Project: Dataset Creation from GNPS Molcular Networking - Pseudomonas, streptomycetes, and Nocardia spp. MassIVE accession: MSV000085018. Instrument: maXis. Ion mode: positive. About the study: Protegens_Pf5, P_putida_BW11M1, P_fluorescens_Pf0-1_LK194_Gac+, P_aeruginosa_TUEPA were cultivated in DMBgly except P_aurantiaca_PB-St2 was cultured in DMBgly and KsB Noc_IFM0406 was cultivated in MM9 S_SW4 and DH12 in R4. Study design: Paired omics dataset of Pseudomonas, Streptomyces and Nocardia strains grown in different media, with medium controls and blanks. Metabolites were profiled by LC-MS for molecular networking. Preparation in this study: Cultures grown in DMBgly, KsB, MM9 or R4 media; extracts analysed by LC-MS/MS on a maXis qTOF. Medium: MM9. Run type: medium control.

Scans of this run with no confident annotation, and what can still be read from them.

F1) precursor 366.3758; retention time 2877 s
67.0538 9.5% [C5H7+]; 69.0696 15.5% [C5H9+]; 71.0856 8.7% [C5H11+]; 81.0698 13.6% [C6H9+]; 83.0854 21.5% [C6H11+]; 85.1008 7.6% [C6H13+]; 93.0700 4.9% [C7H9+]; 95.0858 15.5% [C7H11+]; 97.0648 6.1% [C6H9O+]; 97.1015 19.1% [C7H13+]; 100.0765 7.1% [C5H10NO+]; 101.0714 4.6%; 109.1016 4.9% [C8H13+]; 111.0811 5.1% [C7H11O+]; 111.1172 8.0% [C8H15+]; 114.0909 4.3% [C6H12NO+]; 121.1017 6.6% [C9H13+]; 125.0962 6.0% [C8H13O+]; 135.1175 9.3% [C10H15+]; 191.1799 4.8% [C14H23+]; 230.0427 4.4%; 275.0752 5.4%; 284.2957 100.0% [C18H38NO+ (C6H10 lost)]; 285.2987 23.8%; 325.2140 28.2%; 326.2189 7.0%; 331.3378 4.1%; 343.0292 5.2%; 366.3737 31.7% [precursor]
ID: A weak lead: FA 24:1 amide, C24H47NO, [M+H]+. This scan alone may not settle the call.

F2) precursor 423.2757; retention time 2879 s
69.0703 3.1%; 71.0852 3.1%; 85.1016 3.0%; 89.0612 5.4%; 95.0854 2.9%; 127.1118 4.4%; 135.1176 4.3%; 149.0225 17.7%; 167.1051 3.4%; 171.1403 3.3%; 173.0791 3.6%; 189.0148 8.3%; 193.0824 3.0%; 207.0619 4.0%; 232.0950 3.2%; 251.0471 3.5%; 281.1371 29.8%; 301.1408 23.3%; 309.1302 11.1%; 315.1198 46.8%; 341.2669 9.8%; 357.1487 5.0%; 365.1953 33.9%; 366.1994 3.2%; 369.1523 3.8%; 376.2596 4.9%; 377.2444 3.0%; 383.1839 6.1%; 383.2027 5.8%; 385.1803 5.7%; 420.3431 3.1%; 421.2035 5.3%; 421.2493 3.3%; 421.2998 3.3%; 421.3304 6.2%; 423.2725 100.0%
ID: Ion formula C22H40NaO6+; adduct and structure open.

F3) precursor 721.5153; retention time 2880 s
59.0486 4.1% [C3H7O+]; 73.0281 4.8% [C3H5O2+]; 81.0314 5.9% [C3H6NaO+]; 85.0645 2.1% [C5H9O+]; 87.0439 3.4% [C4H7O2+]; 87.0798 2.5% [C5H11O+]; 89.0603 6.0% [C4H9O2+]; 99.0805 5.1% [C6H11O+]; 101.0596 4.1% [C5H9O2+]; 101.0963 2.2% [C6H13O+]; 103.0754 8.7% [C5H11O2+]; 115.0755 4.3% [C6H11O2+]; 117.0911 8.1% [C6H13O2+]; 133.0866 2.3% [C6H13O3+]; 147.1009 2.1% [C7H15O3+]; 175.1334 2.3% [C9H19O3+]; 205.1440 1.8% [C10H21O4+]; 375.2354 3.7% [C17H36NaO7+]; 389.2519 3.1% [C18H38NaO7+]; 433.2776 4.1% [C20H42NaO8+]; 447.2926 3.2% [C21H44NaO8+]; 477.3026 2.6% [C22H46NaO9+]; 491.3207 3.5% [C23H48NaO9+]; 505.3367 2.9% [C24H50NaO9+]; 535.3450 2.5% [C25H52NaO10+]; 549.3626 4.0% [C26H54NaO10+]; 563.3759 3.1% [C27H56NaO10+]; 579.3713 2.8% [C27H56NaO11+]; 593.3882 3.7% [C28H58NaO11+]; 607.4036 3.3% [C29H60NaO11+]; 651.4274 3.1% [C31H64NaO12+ (C5H10 lost)]; 665.4447 2.7% [C32H66NaO12+ (C4H8 lost)]; 679.4588 2.1% [C33H68NaO12+ (C3H6 lost)]; 695.4562 1.9%; 709.4691 2.2%; 721.5080 100.0% [precursor]
ID: Best ion formula, uncertain: C36H74NaO12+.

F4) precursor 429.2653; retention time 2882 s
69.0693 4.8% [C5H9+]; 71.0855 6.0% [C5H11+]; 90.9772 5.7%; 101.0701 7.7%; 109.1005 4.9% [C8H13+]; 111.0445 5.0% [C6H7O2+]; 167.1053 10.8% [C8H16NaO2+]; 171.0031 4.5%; 189.0159 41.7% [C8H6NaO4+]; 199.0728 8.5% [C11H12NaO2+]; 301.1415 48.6% [C16H22NaO4+]; 302.1452 15.2%; 311.2949 4.8%; 315.1210 64.8% [C16H20NaO5+]; 316.1233 20.2%; 317.1351 79.6% [C16H22NaO5+]; 318.1399 13.8%; 369.2946 4.5%; 371.1610 8.7%; 400.2021 4.1%; 426.2906 14.1%; 427.2141 4.7%; 427.2465 59.5%; 427.3026 100.0%; 427.3384 16.9%; 429.2608 98.6% [precursor]
ID: Ion C24H38NaO5+, likely [M+Na]+ of C24H38O5; structure open. Class: Benzene and substituted derivatives.

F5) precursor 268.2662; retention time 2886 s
57.0695 13.4% [C4H9+]; 67.0539 22.9% [C5H7+]; 69.0701 89.2% [C5H9+]; 70.0727 14.6%; 71.0853 20.4% [C5H11+]; 79.0533 10.1%; 81.0694 52.2% [C6H9+]; 81.0843 9.2%; 83.0478 9.7%; 83.0851 100.0% [C6H11+]; 85.1006 21.1% [C6H13+]; 86.0606 30.6% [C4H8NO+]; 93.0695 44.8% [C7H9+]; 95.0859 76.2% [C7H11+]; 97.0655 32.5% [C6H9O+]; 97.1015 67.0% [C7H13+]; 98.9857 12.2%; 100.0759 48.5% [C5H10NO+]; 100.1122 11.4% [C6H14N+]; 107.0857 22.2% [C8H11+]; 111.0803 16.7% [C7H11O+]; 111.1162 12.2% [C8H15+]; 114.0908 13.2% [C6H12NO+]; 121.1015 15.0% [C9H13+]; 123.1172 21.6% [C9H15+]; 135.1168 15.1% [C10H15+]; 139.1109 17.1% [C9H15O+]; 208.0764 12.7%; 210.1863 9.8% [C13H24NO+ (C4H10 lost)]; 211.1146 9.7%; 226.1489 10.3%; 226.2518 31.1%; 233.2264 18.8% [C17H29+ (H2O + NH3 lost)]; 266.1655 20.0%; 266.2473 16.3%; 268.2628 20.9% [precursor]
ID: A weak lead: FA 17:1 amide, C17H33NO, [M+H]+.

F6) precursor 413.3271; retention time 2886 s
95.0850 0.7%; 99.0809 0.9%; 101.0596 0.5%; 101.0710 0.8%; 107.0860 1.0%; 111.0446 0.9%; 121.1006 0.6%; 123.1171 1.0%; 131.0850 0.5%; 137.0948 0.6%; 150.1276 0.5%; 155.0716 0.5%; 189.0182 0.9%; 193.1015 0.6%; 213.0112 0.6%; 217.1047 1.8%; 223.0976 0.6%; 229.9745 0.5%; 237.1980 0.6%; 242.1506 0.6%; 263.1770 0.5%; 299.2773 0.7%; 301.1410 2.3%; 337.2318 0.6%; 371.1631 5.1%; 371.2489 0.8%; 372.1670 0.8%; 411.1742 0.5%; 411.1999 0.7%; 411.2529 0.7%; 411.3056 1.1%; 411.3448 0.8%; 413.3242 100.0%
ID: Fragments with one fitting formula: 150.1276 C10H16N+, 123.1171 C9H15+, 111.0446 C6H7O2+, 107.0860 C8H11+, 101.0710 C4H9N2O+, 101.0596 C5H9O2+, 99.0809 C6H11O+, 95.0850 C7H11+. Formula: undetermined. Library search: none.

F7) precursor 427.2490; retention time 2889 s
101.0717 4.6%; 167.1032 10.6%; 189.0159 16.6% [C8H6NaO4+]; 281.1357 7.5% [C13H22NaO5+]; 301.1415 33.9% [C16H22NaO4+]; 302.1452 5.5%; 315.1205 100.0% [C16H20NaO5+]; 316.1237 21.0%; 317.1362 17.2% [C16H22NaO5+]; 365.1946 9.4%; 371.1645 5.9%; 391.2812 6.9%; 425.2120 6.3%; 425.2878 61.4%; 427.2462 81.6% [precursor]
ID: Best ion formula, uncertain: C24H36NaO5+.
Chance of each structure for C24H36O5 [M+Na]+: 2-O-octanoyl 1-O-octyl benzene-1,2-dicarboxylate, CCCCCCCCOC(=O)c1ccccc1C(=O)OC(=O)CCCCCCC: 0.15; CCCCC(CC)COC(=O)c1ccccc1C(=O)OCC(CC)CCC(C)=O (in silico): 0.09; something else: 0.76

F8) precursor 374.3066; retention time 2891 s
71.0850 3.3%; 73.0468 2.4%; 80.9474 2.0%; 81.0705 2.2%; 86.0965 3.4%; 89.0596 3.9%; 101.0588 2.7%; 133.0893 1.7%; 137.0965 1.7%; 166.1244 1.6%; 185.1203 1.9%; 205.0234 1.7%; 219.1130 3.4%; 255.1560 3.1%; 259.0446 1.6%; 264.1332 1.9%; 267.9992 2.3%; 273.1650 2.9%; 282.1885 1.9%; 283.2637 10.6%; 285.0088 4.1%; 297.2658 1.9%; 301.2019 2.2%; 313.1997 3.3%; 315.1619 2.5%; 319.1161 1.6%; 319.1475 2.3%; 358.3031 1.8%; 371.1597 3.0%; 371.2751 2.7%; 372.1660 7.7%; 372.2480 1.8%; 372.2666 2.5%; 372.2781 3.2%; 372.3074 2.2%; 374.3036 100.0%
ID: Fragments with one fitting formula: 137.0965 C9H13O+, 89.0596 C4H9O2+, 86.0965 C5H12N+, 81.0705 C6H9+, 71.0850 C5H11+. Formula: undetermined. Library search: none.

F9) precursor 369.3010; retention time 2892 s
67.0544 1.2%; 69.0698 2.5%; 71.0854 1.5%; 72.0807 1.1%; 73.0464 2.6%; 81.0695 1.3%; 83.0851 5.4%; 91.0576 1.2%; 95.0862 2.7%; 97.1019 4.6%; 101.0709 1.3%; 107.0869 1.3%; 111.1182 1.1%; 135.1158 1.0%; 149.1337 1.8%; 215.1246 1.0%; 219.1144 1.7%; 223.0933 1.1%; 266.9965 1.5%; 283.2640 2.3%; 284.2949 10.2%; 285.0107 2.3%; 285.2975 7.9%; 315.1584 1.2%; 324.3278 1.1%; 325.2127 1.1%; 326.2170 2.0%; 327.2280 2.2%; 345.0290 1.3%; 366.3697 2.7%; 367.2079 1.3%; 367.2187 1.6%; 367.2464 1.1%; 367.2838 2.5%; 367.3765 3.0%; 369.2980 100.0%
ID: Fragments with one fitting formula: 101.0709 C4H9N2O+, 97.1019 C7H13+, 95.0862 C7H11+, 83.0851 C6H11+, 81.0695 C6H9+, 72.0807 C4H10N+, 71.0854 C5H11+, 69.0698 C5H9+, 67.0544 C5H7+. Formula: undetermined. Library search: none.

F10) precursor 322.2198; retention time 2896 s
69.0689 0.5%; 91.0536 0.5% [C7H7+]; 106.0653 0.5% [C7H8N+]; 186.2227 0.7%; 244.1707 3.6% [C16H22NO+ (C6H6 lost)]; 251.1313 0.6% [C17H17NO+•]; 279.0926 0.6%; 282.2221 2.4%; 284.2953 1.3%; 292.1692 0.7% [C20H22NO+ (C2H6 lost)]; 306.1860 1.4% [C21H24NO+ (CH4 lost)]; 307.1929 1.8% [C21H25NO+•]; 320.2068 0.7%; 320.2595 0.5%; 322.2167 100.0% [precursor]
ID: [M+H]+ of C22H27NO; best candidate, uncertain: 2-benzyl-5,7-ditert-butyl-1,3-benzoxazole, CC(C)(C)c1cc(C(C)(C)C)c2oc(Cc3ccccc3)nc2c1.
Chance of each structure for C22H27NO [M+H]+: 2-benzyl-5,7-ditert-butyl-1,3-benzoxazole, CC(C)(C)c1cc(C(C)(C)C)c2oc(Cc3ccccc3)nc2c1: 0.55; something else: 0.45

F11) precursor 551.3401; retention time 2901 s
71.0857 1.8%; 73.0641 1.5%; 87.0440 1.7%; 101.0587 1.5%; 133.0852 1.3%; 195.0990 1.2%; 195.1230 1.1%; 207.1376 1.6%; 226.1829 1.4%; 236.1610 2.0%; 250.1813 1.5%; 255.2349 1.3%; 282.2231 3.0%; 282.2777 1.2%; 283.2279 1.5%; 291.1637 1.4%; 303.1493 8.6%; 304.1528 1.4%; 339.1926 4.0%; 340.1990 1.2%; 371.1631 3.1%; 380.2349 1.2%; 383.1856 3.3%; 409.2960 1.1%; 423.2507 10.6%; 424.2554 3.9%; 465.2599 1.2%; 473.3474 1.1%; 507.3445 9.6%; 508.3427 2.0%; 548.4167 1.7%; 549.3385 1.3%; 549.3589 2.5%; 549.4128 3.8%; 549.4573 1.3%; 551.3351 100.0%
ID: Best ion formula, uncertain: C32H48NaO6+.

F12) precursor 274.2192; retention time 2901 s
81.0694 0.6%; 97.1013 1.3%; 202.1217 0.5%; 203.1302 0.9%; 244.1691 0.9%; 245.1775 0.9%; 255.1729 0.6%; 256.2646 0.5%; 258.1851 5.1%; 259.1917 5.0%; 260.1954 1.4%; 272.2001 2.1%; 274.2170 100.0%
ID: Ion C18H28NO+, likely [M+H]+ of C18H27NO; structure open.

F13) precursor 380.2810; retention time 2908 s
81.0184 74.3% [CH5O4+]; 94.0265 66.9% [C3H5NNaO+]; 95.0345 14.9% [C2H7O4+]; 105.0694 4.3% [C8H9+]; 108.0424 17.7% [C4H7NNaO+]; 136.0734 16.9% [C6H11NNaO+]; 150.0893 17.3% [C7H13NNaO+]; 151.0947 4.8%; 164.1046 8.8% [C8H15NNaO+]; 178.1215 12.2%; 193.1436 9.3% [C9H21O4+]; 220.1315 5.3% [C11H19NNaO2+]; 222.1466 100.0% [C11H21NNaO2+]; 223.1493 20.9%; 236.1619 5.9% [C12H23NNaO2+]; 340.3564 7.2%
ID: Ion C20H39NNaO4+, likely [M+Na]+ of C20H39NO4; structure open. This scan alone may not settle the call.

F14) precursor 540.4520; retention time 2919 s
71.0855 4.1% [C5H11+]; 85.1010 4.0% [C6H13+]; 89.0597 100.0%; 90.0637 4.5%; 133.0860 41.3%; 134.0899 4.9%; 177.1109 5.9%; 239.1489 9.6% [C10H23O6+]; 283.1772 5.7%; 327.2005 13.9% [C14H31O8+]; 371.1608 4.9%
ID: [M+NH4]+ of C28H58O8; a weak lead is CCCCCCCCCCCCCCOCCOCCOCCOCCOCCOCCOCCO or something close to it. Class: Organooxygen compounds.
Chance of each structure for C28H58O8 [M+NH4]+: CCCCCCCCCCCCCCOCCOCCOCCOCCOCCOCCOCCO: 0.56; something else: 0.44

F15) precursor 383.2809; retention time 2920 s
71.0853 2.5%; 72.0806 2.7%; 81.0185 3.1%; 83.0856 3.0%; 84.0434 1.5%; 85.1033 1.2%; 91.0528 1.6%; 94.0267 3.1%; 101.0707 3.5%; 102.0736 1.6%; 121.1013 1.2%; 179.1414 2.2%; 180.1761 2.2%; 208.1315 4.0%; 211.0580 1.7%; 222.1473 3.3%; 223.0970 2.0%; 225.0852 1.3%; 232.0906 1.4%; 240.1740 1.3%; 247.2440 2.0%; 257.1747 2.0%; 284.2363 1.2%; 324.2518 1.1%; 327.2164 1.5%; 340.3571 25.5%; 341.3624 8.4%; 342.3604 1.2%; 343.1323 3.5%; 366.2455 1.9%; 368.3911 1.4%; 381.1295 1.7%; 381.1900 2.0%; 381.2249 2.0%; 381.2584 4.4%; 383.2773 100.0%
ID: Fragments with one fitting formula: 101.0707 C4H9N2O+, 83.0856 C6H11+, 72.0806 C4H10N+, 71.0853 C5H11+. Formula: undetermined. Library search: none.

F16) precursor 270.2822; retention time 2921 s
57.0701 7.9% [C4H9+]; 67.0538 7.7% [C5H7+]; 69.0706 10.6% [C5H9+]; 71.0854 93.1% [C5H11+]; 81.0696 13.9% [C6H9+]; 83.0857 9.7% [C6H11+]; 89.0588 4.7%; 95.0861 14.6% [C7H11+]; 100.0754 4.9% [C5H10NO+]; 104.9965 7.3%; 115.0724 4.5%; 123.1168 9.0% [C9H15+]; 127.1109 4.8%; 145.1018 4.7%; 158.1535 37.0% [C9H20NO+]; 168.1395 4.6%; 177.0912 5.0%; 180.0801 4.7%; 181.0888 7.1%; 184.9839 5.1%; 185.0705 5.3%; 195.0995 7.1%; 198.1307 7.8%; 203.0660 4.6%; 207.1012 6.9%; 209.0845 7.7%; 211.1220 7.0%; 226.1463 16.1%; 252.1143 13.3%; 268.2093 5.8%; 268.2230 11.0%; 268.2642 19.6%; 270.2791 100.0% [precursor]
ID: Ion C17H36NO+, likely [M+H]+ of C17H35NO; structure open.
